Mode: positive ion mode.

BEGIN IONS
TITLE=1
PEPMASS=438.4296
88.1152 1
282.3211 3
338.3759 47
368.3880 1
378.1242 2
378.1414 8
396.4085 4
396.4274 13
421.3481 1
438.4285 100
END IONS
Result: Formula candidates: C28H56NO2+, score 0.45. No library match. Observed at 7.9 min.

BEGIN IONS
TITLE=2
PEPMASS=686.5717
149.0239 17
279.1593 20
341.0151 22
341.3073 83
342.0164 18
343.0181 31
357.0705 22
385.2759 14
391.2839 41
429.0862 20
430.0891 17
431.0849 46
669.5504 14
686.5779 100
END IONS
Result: Composition C43H76NO5+; not identified further. This scan alone may not settle the call. Observed at 8.0 min.

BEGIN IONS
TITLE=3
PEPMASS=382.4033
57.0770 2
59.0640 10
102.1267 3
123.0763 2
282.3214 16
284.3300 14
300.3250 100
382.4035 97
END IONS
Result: Formula candidates: C25H52NO+, score 0.82. Top candidate: [M+H]+ of C25H51NO. Under C25H52NO+: fragment formulas: 300.3250 C19H42NO+, 284.3300 C19H42N+. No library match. Observed at 8.2 min.

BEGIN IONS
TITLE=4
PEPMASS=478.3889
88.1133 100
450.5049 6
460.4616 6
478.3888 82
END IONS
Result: Ion formula probably C29H52NO4+. This scan alone may not settle the call. Observed at 8.1 min.

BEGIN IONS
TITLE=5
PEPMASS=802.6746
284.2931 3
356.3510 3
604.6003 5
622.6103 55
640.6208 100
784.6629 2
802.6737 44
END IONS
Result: Precursor loses C6H10O5 to 640.6208, C6H12O6 to 622.6103. Fragments: 640.6208 C40H82NO4+, 622.6103 C40H80NO3+, 604.6003 C40H78NO2+. Probably HexCer 40:0;O3, C46H91NO9, as [M+H]+. Observed at 7.9 min.

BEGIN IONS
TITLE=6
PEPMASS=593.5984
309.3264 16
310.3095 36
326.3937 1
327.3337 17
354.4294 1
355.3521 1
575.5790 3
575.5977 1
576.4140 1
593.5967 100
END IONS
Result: [M+H]+ of C38H76N2O2; a weak lead is CCCCCCCCCCCCCCCCCC(=O)NCCNC(=O)CCCCCCCCCCCCCCCCC or something close to it. Class: Fatty Acyls. This scan alone may not settle the call. Observed at 8.2 min.
Possible structures for C38H76N2O2 [M+H]+ (probability): CCCCCCCCCCCCCCCCCC(=O)NCCNC(=O)CCCCCCCCCCCCCCCCC 0.58 | not listed 0.42

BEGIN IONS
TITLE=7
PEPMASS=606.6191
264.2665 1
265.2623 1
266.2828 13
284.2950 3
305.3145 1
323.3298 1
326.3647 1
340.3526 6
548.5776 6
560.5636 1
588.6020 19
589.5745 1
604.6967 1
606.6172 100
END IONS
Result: Ion formula probably C40H80NO2+. This ion alone may not settle the call. Observed at 8.6 min.

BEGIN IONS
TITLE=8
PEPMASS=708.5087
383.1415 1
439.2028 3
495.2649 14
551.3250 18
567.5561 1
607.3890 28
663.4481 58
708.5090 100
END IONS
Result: Formula candidates: C37H76NO7P2+, score 0.34. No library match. Observed at 7.6 min.

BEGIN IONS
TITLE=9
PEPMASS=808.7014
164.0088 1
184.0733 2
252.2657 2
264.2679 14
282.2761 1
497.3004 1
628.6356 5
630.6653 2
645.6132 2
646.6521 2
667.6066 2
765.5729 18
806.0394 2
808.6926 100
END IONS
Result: Precursor loses C6H10O5 to 646.6521, C6H12O6 to 628.6356. Formula: undetermined. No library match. Observed at 8.6 min.

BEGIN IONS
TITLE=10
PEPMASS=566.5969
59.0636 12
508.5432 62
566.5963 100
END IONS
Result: Likely inorganic or metal-containing ion. Observed at 8.3 min.

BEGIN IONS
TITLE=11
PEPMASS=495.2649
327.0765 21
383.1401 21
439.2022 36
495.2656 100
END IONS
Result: Precursor loses C4H8 to 439.2022. Fragment formulas: 439.2022 C26H32O4P+, 383.1401 C22H24O4P+. Tentatively tris(4-tert-butylphenyl) phosphate, CC(C)(C)c1ccc(OP(=O)(Oc2ccc(C(C)(C)C)cc2)Oc2ccc(C(C)(C)C)cc2)cc1 (C30H39O4P, [M+H]+). Observed at 7.6 min.
Possible structures for C30H39O4P [M+H]+ (probability): tris(4-tert-butylphenyl) phosphate, CC(C)(C)c1ccc(OP(=O)(Oc2ccc(C(C)(C)C)cc2)Oc2ccc(C(C)(C)C)cc2)cc1 0.52 | Tris(tert-butylphenyl) phosphate, CC(C)(C)c1ccccc1OP(=O)(Oc1ccccc1C(C)(C)C)Oc1ccccc1C(C)(C)C 0.09 | tris[4-(2-methylpropyl)phenyl] phosphate, CC(C)Cc1ccc(OP(=O)(Oc2ccc(CC(C)C)cc2)Oc2ccc(CC(C)C)cc2)cc1 0.06 | not listed 0.33

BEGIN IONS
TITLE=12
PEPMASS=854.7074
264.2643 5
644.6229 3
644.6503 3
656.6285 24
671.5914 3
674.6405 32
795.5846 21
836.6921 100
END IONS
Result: Assigned ions: 836.6921 C50H94NO8+, 674.6405 C44H84NO3+. Tentatively the lipid HexCer 44:2;O3 (C50H95NO9, [M+H]+). Observed at 8.2 min.

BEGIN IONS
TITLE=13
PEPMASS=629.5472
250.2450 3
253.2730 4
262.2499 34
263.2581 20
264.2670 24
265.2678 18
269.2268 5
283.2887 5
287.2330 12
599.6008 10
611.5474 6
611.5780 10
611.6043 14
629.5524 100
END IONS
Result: Composition C41H73O4+; not identified further. This scan alone may not settle the call. Observed at 8.1 min.

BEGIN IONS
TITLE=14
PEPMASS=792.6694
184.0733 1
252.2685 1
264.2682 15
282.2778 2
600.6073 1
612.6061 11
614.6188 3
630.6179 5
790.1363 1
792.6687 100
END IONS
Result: Precursor loses C6H10O5 to 630.6179, C6H12O6 to 612.6061. Fragment formulas: 630.6179 C42H80NO2+, 614.6188 C42H80NO+, 612.6061 C42H78NO+, 264.2682 C18H34N+. Tentatively the lipid HexCer 42:2;O2 (C48H91NO8, [M+H-H2O]+). Observed at 7.9 min.

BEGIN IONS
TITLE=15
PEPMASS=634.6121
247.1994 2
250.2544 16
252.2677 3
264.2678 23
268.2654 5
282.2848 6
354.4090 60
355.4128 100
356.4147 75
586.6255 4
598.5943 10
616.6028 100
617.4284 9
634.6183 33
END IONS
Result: Precursor loses H2O to 616.6028, 2 H2O to 598.5943. Fragments: 616.6028 C41H78NO2+, 354.4090 C24H52N+. Composition C41H80NO3+; not identified further. Class: Sphingolipids. Observed at 8.3 min.

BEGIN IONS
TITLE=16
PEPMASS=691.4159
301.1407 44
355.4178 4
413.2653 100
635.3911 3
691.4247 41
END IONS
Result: Ion formula probably C40H60NaO8+. Observed at 8.2 min.

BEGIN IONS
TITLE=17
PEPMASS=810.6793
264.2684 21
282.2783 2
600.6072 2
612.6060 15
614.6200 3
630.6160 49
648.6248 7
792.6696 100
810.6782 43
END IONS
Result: Precursor loses H2O to 792.6696, C6H12O6 to 630.6160. Peaks explained: 792.6696 C48H90NO7+, 630.6160 C42H80NO2+, 612.6060 C42H78NO+, 264.2684 C18H34N+. Tentatively the lipid HexCer 42:2;O2 (C48H91NO8, [M+H]+). Observed at 7.9 min.

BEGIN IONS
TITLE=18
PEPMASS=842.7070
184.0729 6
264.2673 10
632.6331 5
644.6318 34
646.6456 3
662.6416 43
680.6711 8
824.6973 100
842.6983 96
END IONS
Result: Precursor loses H2O to 824.6973, C6H12O6 to 662.6416. Formula: undetermined. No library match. Observed at 8.5 min.

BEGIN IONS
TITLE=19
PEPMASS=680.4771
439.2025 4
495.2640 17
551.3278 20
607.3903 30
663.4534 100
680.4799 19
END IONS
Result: Precursor loses NH3 to 663.4534. Main product ions: 663.4534 C42H64O4P+, 607.3903 C38H56O4P+, 551.3278 C34H48O4P+, 495.2640 C30H40O4P+. [M+NH4]+ of C42H63O4P, probably Tris(2,4-di-tert-butylphenyl)phosphate, CC(C)(C)c1ccc(OP(=O)(Oc2ccc(C(C)(C)C)cc2C(C)(C)C)Oc2ccc(C(C)(C)C)cc2C(C)(C)C)c(C(C)(C)C)c1. Class: Organic phosphoric acids and derivatives. Observed at 8.1 min.
Possible structures for C42H63O4P [M+NH4]+ (probability): Tris(2,4-di-tert-butylphenyl)phosphate, CC(C)(C)c1ccc(OP(=O)(Oc2ccc(C(C)(C)C)cc2C(C)(C)C)Oc2ccc(C(C)(C)C)cc2C(C)(C)C)c(C(C)(C)C)c1 0.73 | tris(3,5-ditert-butylphenyl) phosphate, CC(C)(C)c1cc(OP(=O)(Oc2cc(C(C)(C)C)cc(C(C)(C)C)c2)Oc2cc(C(C)(C)C)cc(C(C)(C)C)c2)cc(C(C)(C)C)c1 0.04 | not listed 0.23

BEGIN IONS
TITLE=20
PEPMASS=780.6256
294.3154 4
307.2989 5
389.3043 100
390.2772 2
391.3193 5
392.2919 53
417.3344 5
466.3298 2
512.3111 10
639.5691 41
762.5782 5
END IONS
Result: Tentatively the lipid HexCer 38:0;O2 (C44H87NO8, [M+Na]+). This ion alone may not settle the call. Observed at 7.6 min.

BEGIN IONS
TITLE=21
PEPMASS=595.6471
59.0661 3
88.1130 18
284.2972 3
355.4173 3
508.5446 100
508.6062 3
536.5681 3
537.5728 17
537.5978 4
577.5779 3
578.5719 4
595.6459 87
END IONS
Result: Likely inorganic or metal-containing ion. Observed at 8.4 min.

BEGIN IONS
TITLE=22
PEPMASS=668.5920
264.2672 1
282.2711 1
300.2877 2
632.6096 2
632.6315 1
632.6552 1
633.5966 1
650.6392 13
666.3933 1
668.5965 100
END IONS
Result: Composition C42H79NNaO3+; not identified further. This ion alone may not settle the call. Observed at 8.1 min.

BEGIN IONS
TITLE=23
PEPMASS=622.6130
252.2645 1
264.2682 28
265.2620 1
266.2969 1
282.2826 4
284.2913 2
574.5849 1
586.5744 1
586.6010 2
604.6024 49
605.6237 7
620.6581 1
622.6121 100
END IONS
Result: Precursor loses H2O to 604.6024. Formula candidates: C40H80NO3+, score 0.92. Top candidate: [M+H]+ of C40H79NO3. Under C40H80NO3+: assigned ions: 604.6024 C40H78NO2+, 264.2682 C18H34N+. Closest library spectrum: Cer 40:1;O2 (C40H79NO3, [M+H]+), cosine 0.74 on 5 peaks; too weak to name it. Observed at 7.9 min.

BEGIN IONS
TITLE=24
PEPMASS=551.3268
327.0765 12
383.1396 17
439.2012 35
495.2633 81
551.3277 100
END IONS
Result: Precursor loses C4H8 to 495.2633. Fragments: 495.2633 C30H40O4P+, 439.2012 C26H32O4P+. C34H48O4P+; most likely C34H47O4P as [M+H]+. No structure assigned. Observed at 7.6 min.
Possible structures for C34H47O4P [M+H]+ (probability): bis(2,4-ditert-butylphenyl) phenyl phosphate, CC(C)(C)c1ccc(OP(=O)(Oc2ccccc2)Oc2ccc(C(C)(C)C)cc2C(C)(C)C)c(C(C)(C)C)c1 0.28 | CC(C)(C)c1ccc(OP(=O)(Oc2ccc(C(C)(C)C)cc2)Oc2ccc(C(C)(C)C)cc2C(C)(C)C)cc1 (in silico) 0.03 | not listed 0.69

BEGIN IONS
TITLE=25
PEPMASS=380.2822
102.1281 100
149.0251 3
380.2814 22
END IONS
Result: Low-mass fragments fit 102.1281 C6H16N+. Formula candidates: C19H42NO4S+, score 0.88. Top candidate: [M+H]+ of C19H41NO4S. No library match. Observed at 8.6 min.

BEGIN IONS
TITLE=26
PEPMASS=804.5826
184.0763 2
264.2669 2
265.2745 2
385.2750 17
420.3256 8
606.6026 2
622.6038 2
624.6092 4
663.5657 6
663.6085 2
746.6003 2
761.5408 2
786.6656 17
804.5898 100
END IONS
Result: Precursor loses C2H8NO4P to 663.5657. Fragments: 624.6092 C43H78NO+, 385.2750 C25H37O3+. Composition C47H83NO7P+; not identified further. Observed at 7.8 min.

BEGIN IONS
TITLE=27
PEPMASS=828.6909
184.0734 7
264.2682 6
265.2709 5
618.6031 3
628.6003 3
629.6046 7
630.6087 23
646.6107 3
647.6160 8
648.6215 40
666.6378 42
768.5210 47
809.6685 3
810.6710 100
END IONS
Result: Precursor loses C6H10O5 to 666.6378. Fragments: 666.6378 C42H84NO4+, 647.6160 C46H79O+, 629.6046 C39H81O5+, 264.2682 C18H34N+. Composition C48H94NO9+; not identified further. Observed at 7.7 min.

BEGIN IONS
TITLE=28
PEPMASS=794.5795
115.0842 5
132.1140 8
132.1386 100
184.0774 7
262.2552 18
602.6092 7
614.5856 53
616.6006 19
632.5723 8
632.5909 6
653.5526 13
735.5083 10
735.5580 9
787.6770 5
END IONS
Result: Precursor loses C3H9N to 735.5083. Ion formula probably C44H86KNO6P+. This ion alone may not settle the call. Observed at 7.6 min.

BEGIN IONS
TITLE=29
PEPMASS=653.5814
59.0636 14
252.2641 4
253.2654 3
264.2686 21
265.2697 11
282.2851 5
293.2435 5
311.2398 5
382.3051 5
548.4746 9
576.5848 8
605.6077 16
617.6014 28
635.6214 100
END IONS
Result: Composition C39H77N2O5+; not identified further. This ion alone may not settle the call. Observed at 8.0 min.

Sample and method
Species: Mus musculus
Material: dorsal root ganglia
Time: 16 weeks of age
Strain: C57BL/6
Treatment: control diet
Data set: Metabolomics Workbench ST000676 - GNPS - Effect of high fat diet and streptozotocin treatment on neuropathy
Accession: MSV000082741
